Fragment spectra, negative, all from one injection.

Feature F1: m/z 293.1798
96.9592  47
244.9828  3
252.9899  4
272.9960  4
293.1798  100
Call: Likely formula C14H30O4S ([M-H]-, ion C14H29O4S-). Observed at 809 s.

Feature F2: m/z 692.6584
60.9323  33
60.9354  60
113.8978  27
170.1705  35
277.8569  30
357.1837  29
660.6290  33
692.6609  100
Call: Reads as inorganic or metal-containing ion. Estimated probability 0.65. Observed at 814 s.

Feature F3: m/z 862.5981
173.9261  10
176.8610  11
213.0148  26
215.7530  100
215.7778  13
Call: Best ion formula, uncertain: C49H85NO9P-. The spectrum may be mixed. Observed at 828 s.

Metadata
Species: Danio rerio
Mass spectrometer: Thermo Q Exactive HF-X Orbitrap
Preparation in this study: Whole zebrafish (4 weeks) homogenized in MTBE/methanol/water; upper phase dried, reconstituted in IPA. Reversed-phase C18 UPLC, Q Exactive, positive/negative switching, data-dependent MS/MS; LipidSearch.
Genotype: tango2 mutant
Time: 4 weeks
Material: muscle
Method: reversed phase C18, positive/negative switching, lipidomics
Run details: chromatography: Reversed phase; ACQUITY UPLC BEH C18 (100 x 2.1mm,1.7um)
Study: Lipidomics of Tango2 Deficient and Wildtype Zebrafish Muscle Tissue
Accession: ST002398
